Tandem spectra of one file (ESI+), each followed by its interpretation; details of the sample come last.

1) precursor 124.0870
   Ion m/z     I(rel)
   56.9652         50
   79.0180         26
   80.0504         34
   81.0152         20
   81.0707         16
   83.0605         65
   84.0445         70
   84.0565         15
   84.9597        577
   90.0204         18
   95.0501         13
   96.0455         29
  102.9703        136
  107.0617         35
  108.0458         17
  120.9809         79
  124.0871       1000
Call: Tentative composition C6H10N3+. This spectrum alone may not be enough to confirm it. It comes off at 4.6 min.

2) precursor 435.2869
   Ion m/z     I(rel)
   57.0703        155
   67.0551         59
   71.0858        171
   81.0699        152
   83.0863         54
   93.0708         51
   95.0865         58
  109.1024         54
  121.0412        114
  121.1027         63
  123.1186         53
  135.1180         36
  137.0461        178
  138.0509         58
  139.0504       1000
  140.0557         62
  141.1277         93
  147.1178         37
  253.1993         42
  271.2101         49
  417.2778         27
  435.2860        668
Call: Ion C24H39N2O5+, likely [M+H]+ of C24H38N2O5; structure open. This scan alone may not settle the call. Estimated probability 0.75. It comes off at 4.6 min.
Annotated peaks: 57.0703 C4H9+; 67.0551 C5H7+; 71.0858 C5H11+; 81.0699 C6H9+; 83.0863 C6H11+; 93.0708 C7H9+; 95.0865 C7H11+; 139.0504 C6H7N2O2+; 141.1277 C9H17O+; 435.2860 C24H39N2O5+ precursor

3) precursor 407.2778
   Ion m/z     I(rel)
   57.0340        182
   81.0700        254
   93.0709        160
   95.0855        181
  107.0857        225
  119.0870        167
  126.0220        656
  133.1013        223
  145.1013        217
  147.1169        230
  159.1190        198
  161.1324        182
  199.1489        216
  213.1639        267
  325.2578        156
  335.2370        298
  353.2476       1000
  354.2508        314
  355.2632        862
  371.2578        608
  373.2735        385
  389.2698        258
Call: [M+H]+ of C24H38O5; a weak lead is 3-alpha-7-beta-12-keto, CC(CCC(=O)O)C1CCC2C3C(O)CC4CC(O)CCC4(C)C3CC(=O)C12C or something close to it. Estimated probability 0.65. It comes off at 4.6 min.
Possible structures for C24H38O5 [M+H]+ (probability): 3-alpha-7-beta-12-keto, CC(CCC(=O)O)C1CCC2C3C(O)CC4CC(O)CCC4(C)C3CC(=O)C12C 0.20; CC(CCC(=O)O)C1CCC2C3C(=O)CC4CC(O)CCC4(C)C3C(O)CC12C 0.06; 3alpha,12beta-Dihydroxy-11-oxo-5beta-cholan-24-oic Acid, CC(CCC(=O)O)C1CCC2C3CCC4CC(O)CCC4(C)C3C(=O)C(O)C12C 0.04; not listed 0.70
Annotated peaks: 57.0340 C3H5O+; 81.0700 C6H9+; 93.0709 C7H9+; 95.0855 C7H11+; 107.0857 C8H11+; 133.1013 C10H13+; 145.1013 C11H13+; 147.1169 C11H15+; 161.1324 C12H17+; 199.1489 C15H19+; 213.1639 C16H21+ loss of C8H18O5; 335.2370 C24H31O+ loss of H8O4; 353.2476 C24H33O2+ loss of 3 H2O; 371.2578 C24H35O3+ loss of 2 H2O; 389.2698 C24H37O4+ loss of H2O

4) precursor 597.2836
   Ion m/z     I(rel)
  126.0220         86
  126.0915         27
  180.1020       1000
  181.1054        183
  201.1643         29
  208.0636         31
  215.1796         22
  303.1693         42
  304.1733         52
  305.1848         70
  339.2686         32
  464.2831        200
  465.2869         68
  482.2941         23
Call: [M+NH4]+ of C26H45NO9S2; probably Taurochenodeoxycholic acid 3-sulfate, CC(CCC(=O)NCCS(=O)(=O)O)C1CCC2C3C(O)CC4CC(OS(=O)(=O)O)CCC4(C)C3CCC12C or a near isomer. Estimated probability 0.80. It comes off at 4.6 min.
Possible structures for C26H45NO9S2 [M+NH4]+ (probability): Taurochenodeoxycholic acid 3-sulfate, CC(CCC(=O)NCCS(=O)(=O)O)C1CCC2C3C(O)CC4CC(OS(=O)(=O)O)CCC4(C)C3CCC12C 0.44; Taurochenodeoxycholic acid 7-sulfate, CC(CCC(=O)NCCS(=O)(=O)O)C1CCC2C3C(OS(=O)(=O)O)CC4CC(O)CCC4(C)C3CCC12C 0.08; taurodeoxycholic acid 3-sulfate, CC(CCC(=O)NCCS(=O)(=O)O)C1CCC2C3CCC4CC(OS(=O)(=O)O)CCC4(C)C3CC(O)C12C 0.07; not listed 0.41
Annotated peaks: 126.0220 C2H8NO3S+; 180.1020 C10H14NO2+; 303.1693 C17H23N2O3+; 304.1733 C18H26NOS+; 305.1848 C17H25N2O3+; 464.2831 C22H42NO9+ loss of C4H7NS2

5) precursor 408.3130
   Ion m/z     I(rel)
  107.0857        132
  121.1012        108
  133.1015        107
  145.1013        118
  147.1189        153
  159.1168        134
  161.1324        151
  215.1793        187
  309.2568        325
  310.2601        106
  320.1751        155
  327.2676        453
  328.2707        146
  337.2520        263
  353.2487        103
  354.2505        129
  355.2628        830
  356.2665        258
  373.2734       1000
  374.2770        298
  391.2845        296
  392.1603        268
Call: Tentatively 12-Ketolithocholic acid, CC(CCC(=O)O)C1CCC2C3CCC4CC(O)CCC4(C)C3CC(=O)C12C (C24H38O4, [M+NH4]+). Likely class: Steroids and steroid derivatives. Estimated probability 0.56. It comes off at 4.6 min.
Possible structures for C24H38O4 [M+NH4]+ (probability): 12-Ketolithocholic acid, CC(CCC(=O)O)C1CCC2C3CCC4CC(O)CCC4(C)C3CC(=O)C12C 0.56; 7beta-Hydroxy-12-oxo-5beta-cholan-24-oic Acid, CC(CCC(=O)O)C1CCC2C3C(O)CC4CCCCC4(C)C3CC(=O)C12C 0.07; 3a,7k-chenodeoxy-cholic-acid, CC(CCC(=O)O)C1CCC2C3C(=O)CC4CC(O)CCC4(C)C3CCC12C 0.06; not listed 0.31
Annotated peaks: 107.0857 C8H11+; 121.1012 C9H13+; 133.1015 C10H13+; 145.1013 C11H13+; 159.1168 C12H15+; 161.1324 C12H17+; 215.1793 C16H23+ loss of C8H19NO4; 309.2568 C23H33+ loss of CH9NO4; 327.2676 C23H35O+ loss of CH7NO3; 337.2520 C24H33O+ loss of H9NO3; 355.2628 C24H35O2+ loss of 2 H2O + NH3; 373.2734 C24H37O3+ loss of H2O + NH3; 391.2845 C24H39O4+ loss of NH3

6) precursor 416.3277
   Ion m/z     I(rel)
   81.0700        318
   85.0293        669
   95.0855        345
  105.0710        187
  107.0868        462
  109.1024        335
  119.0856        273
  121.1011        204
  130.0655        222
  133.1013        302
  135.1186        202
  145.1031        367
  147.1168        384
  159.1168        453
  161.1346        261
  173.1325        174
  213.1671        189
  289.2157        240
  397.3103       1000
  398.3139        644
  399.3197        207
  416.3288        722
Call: Small ions: 173.1325 C13H17+, 159.1168 C12H15+, 147.1168 C11H15+, 133.1013 C10H13+, 130.0655 C9H8N+, 121.1011 C9H13+, 119.0856 C9H11+, 105.0710 C8H9+, 95.0855 C7H11+, 85.0293 C4H5O2+, 81.0700 C6H9+. It comes off at 4.7 min.

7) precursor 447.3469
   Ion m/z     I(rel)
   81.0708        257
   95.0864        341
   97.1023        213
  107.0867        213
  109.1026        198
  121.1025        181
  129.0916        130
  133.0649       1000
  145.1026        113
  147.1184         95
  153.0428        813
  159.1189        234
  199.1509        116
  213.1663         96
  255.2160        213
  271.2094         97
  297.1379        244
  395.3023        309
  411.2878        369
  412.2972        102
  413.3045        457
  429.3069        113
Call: The ion is C28H47O4+. This scan alone may not settle the call. It comes off at 4.7 min.

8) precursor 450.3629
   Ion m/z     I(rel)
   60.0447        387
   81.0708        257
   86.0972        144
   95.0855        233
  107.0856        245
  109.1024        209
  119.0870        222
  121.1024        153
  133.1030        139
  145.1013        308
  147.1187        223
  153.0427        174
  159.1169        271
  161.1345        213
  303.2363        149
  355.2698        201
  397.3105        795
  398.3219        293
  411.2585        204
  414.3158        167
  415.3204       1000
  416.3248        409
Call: Small ions: 159.1169 C12H15+, 145.1013 C11H13+, 107.0856 C8H11+, 95.0855 C7H11+, 86.0972 C5H12N+, 81.0708 C6H9+, 60.0447 C2H6NO+. It comes off at 4.7 min.

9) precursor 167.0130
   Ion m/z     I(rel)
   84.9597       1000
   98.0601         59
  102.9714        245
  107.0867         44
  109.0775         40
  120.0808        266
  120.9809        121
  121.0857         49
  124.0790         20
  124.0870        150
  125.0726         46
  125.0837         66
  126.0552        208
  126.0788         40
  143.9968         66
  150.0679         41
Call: Likely calcium adduct ion: CaC5H7N2O2+. This scan alone may not settle the call. Estimated probability 0.87. It comes off at 4.7 min.

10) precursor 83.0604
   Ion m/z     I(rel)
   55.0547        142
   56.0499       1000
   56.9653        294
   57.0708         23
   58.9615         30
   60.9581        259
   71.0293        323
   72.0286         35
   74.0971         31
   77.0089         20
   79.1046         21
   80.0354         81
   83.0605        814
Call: Tentatively Fomepizole, Cc1cn[nH]c1 (C4H6N2, [M+H]+). It comes off at 4.8 min.

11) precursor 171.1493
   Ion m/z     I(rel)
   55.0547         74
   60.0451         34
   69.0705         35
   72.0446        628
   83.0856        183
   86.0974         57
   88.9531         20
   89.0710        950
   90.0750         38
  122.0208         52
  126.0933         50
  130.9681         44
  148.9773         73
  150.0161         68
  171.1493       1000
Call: Ion C9H19N2O+, likely [M+H]+ of C9H18N2O; structure open. Estimated probability 0.88. It comes off at 4.8 min.
Possible structures for C9H18N2O [M+H]+ (probability): 3-Cyclohexyl-1,1-dimethylurea, CN(C)C(=O)NC1CCCCC1 0.16; not listed 0.84
Annotated peaks: 55.0547 C4H7+ loss of C5H12N2O; 72.0446 C3H6NO+ loss of C6H13N; 83.0856 C6H11+ loss of C3H8N2O; 86.0974 C5H12N+ loss of C4H7NO; 89.0710 C3H9N2O+ loss of C6H10; 171.1493 C9H19N2O+ precursor

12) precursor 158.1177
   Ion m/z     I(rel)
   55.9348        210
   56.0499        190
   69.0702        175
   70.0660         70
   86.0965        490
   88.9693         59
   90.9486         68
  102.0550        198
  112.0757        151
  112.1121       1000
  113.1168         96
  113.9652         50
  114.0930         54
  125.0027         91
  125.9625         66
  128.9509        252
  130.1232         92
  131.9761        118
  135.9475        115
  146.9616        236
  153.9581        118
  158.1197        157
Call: Ion C8H16NO2+, likely [M+H]+ of C8H15NO2; structure open. Estimated probability 0.86. It comes off at 4.8 min.
Annotated peaks: 56.0499 C3H6N+ loss of C5H10O2; 69.0702 C5H9+ loss of C3H7NO2; 70.0660 C4H8N+ loss of C4H8O2; 86.0965 C5H12N+ loss of C3H4O2; 102.0550 C4H8NO2+ loss of C4H8; 112.0757 C6H10NO+ loss of C2H6O; 112.1121 C7H14N+ loss of CH2O2; 130.1232 C7H16NO+ loss of CO

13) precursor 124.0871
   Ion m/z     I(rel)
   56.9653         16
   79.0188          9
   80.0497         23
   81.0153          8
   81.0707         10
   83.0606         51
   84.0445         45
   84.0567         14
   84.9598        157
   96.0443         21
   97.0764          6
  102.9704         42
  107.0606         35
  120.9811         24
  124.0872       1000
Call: The ion is C6H10N3+. This scan alone may not settle the call. It comes off at 4.9 min.

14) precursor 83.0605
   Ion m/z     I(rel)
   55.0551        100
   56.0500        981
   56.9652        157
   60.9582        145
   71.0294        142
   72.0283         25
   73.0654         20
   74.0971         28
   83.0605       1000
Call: Tentatively Fomepizole, Cc1cn[nH]c1 (C4H6N2, [M+H]+). Estimated probability 0.67. It comes off at 5.0 min.
Possible structures for C4H6N2 [M+H]+ (probability): Fomepizole, Cc1cn[nH]c1 0.67; 4-methylimidazole, Cc1cnc[nH]1 0.07; not listed 0.26
Annotated peaks: 56.0500 C3H6N+ loss of HCN; 83.0605 C4H7N2+ precursor

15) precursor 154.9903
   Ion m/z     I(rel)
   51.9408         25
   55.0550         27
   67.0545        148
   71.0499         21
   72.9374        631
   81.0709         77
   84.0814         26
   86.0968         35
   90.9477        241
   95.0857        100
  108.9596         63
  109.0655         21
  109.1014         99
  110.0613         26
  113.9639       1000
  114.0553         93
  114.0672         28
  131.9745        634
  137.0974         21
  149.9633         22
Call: Likely inorganic or metal-containing ion. Estimated probability 0.80. It comes off at 5.0 min.

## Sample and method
Sample origin: Mus musculus
Instrument: Q-Exactive
Preparation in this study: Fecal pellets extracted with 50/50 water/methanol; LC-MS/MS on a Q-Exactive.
Setting: On counter
Medium: high-fat diet
Material: feces
Dose: 8 weeks
Time: collection 15
Treatment: room air control
Latitude and longitude as deposited: 32.84 N, 117.26 W
Cage: 4
Genotype: LDLR knockout
Extract: 50/50 water/methanol
Project: Mouse Fecal Metabolites
MassIVE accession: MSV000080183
